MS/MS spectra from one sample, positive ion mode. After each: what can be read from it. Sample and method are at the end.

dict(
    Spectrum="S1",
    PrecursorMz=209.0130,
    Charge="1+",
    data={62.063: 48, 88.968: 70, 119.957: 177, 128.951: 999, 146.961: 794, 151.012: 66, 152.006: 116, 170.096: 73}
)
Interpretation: Likely inorganic or metal-containing ion. Estimated probability 0.80. Observed at 8.2 min.

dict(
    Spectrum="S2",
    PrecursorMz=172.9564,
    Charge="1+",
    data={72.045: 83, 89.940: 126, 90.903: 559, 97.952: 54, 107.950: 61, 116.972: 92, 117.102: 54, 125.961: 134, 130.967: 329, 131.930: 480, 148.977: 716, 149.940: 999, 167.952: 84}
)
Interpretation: Likely inorganic or metal-containing ion. Estimated probability 0.80. Observed at 8.3 min.

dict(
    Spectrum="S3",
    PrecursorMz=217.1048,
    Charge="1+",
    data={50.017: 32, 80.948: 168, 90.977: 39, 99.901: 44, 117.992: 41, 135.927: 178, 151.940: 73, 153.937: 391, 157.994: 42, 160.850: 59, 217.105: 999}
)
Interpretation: Likely inorganic or metal-containing ion. Estimated probability 0.80. Observed at 8.3 min.

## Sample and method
Species: Rattus
MS platform: Q Exactive
Preparation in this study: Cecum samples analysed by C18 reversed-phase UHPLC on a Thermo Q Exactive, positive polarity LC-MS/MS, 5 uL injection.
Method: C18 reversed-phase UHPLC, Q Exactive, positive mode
Material: cecum
Study: SEED - Rat Cecum
Accession: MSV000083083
